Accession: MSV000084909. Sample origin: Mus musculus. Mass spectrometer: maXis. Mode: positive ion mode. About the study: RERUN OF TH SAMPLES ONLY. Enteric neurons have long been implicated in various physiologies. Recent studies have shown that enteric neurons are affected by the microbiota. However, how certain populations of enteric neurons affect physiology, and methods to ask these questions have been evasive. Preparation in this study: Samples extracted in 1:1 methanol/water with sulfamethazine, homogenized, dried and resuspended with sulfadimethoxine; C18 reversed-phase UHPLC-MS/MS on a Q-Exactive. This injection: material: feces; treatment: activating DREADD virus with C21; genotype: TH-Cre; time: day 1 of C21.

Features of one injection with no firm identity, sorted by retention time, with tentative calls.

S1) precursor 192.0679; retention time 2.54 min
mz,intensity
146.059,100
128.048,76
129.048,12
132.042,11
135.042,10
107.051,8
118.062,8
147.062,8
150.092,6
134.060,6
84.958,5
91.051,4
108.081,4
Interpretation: Assigned ions: 146.059 C9H8NO+, 135.042 C8H7O2+, 134.060 C8H8NO+, 128.048 C9H6N+. [M+H]+ of C10H9NO3, probably (2-oxo-2,3-dihydro-1H-indol-3-yl)acetic acid, O=C(O)CC1C(O)=Nc2ccccc21. Likely class: Indoles and derivatives. Estimated probability 0.87.
Possible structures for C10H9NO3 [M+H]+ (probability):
87% (2-oxo-2,3-dihydro-1H-indol-3-yl)acetic acid, O=C(O)CC1C(O)=Nc2ccccc21
13% something else

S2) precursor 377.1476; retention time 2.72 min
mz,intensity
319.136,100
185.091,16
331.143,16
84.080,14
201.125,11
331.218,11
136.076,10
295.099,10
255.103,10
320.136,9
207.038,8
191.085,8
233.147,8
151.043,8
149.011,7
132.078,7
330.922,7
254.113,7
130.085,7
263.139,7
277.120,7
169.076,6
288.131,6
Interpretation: Losses from the precursor: CH2O2 to 331.143. Tentatively Riboflavin, Cc1cc2nc3c(=O)[nH]c(=O)nc-3n(CC(O)C(O)C(O)CO)c2cc1C (C17H20N4O6, [M+H]+). This scan alone may not settle the call. Estimated probability 0.54.
Possible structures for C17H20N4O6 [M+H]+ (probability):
54% Riboflavin, Cc1cc2nc3c(=O)[nH]c(=O)nc-3n(CC(O)C(O)C(O)CO)c2cc1C
46% something else

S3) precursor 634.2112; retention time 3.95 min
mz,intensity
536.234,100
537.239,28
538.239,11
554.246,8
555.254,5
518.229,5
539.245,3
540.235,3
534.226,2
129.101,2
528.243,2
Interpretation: Tentatively 3-Sulfocholyltaurine, CC(CCC(=O)NCCS(=O)(=O)O)C1CCC2C3C(O)CC4CC(OS(=O)(=O)O)CCC4(C)C3CC(O)C12C or a related isomer (C26H45NO10S2, [M+K]+). Likely class: Steroids and steroid derivatives. This ion alone may not settle the call. Estimated probability 0.51.

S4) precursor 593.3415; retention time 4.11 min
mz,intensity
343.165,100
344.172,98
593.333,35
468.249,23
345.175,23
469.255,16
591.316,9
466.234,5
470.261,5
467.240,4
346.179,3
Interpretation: Fragment formulas: 469.255 C28H37O6+, 467.240 C28H35O6+, 344.172 C22H22N3O+. C33H45N4O6+; most likely C33H44N4O6 as [M+H]+. No structure assigned. Likely class: Tetrapyrroles and derivatives. Estimated probability 0.88.
Possible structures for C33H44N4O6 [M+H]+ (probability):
12% CCC1=C(C)C(=O)NC1CC1=NC(=Cc2[nH]c(CC3NC(=O)C(CC)C3C)c(C)c2CCC(=O)O)C(CCC(=O)O)=C1C (in silico)
4% CCC=C(C)C(Cc1[nH]c(C=C2N=C(CC3NC(=O)C(C)=C3CC)C(C)=C2CCC(=O)O)c(CCC(=O)O)c1C)NC=O
84% something else

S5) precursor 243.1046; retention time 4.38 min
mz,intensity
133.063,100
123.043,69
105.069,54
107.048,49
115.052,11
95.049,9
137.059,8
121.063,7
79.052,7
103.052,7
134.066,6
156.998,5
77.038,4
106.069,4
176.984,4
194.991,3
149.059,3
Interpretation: Assigned ions: 133.063 C9H9O+, 123.043 C7H7O2+. Tentatively Equol, Oc1ccc(C2COc3cc(O)ccc3C2)cc1 (C15H14O3, [M+H]+). Likely class: Isoflavonoids. Estimated probability 0.62.
Possible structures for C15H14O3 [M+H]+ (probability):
62% Equol, Oc1ccc(C2COc3cc(O)ccc3C2)cc1
4% 3-(3-hydroxyphenyl)-3,4-dihydro-2H-1-benzopyran-7-ol, Oc1cccc(C2COc3cc(O)ccc3C2)c1
34% something else

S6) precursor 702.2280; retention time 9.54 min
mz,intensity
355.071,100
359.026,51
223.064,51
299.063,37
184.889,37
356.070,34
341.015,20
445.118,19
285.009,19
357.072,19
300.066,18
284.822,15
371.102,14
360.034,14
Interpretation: Likely siloxane background ion. Estimated probability 0.95.

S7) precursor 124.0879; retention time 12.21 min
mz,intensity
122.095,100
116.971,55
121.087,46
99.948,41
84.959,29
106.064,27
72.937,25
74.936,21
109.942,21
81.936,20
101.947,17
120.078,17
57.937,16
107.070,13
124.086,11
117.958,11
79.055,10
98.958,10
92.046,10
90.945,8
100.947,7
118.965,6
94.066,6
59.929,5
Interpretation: Tentative composition C6H10N3+. This scan alone may not settle the call. Much of the strong signal is not assigned to this ion.
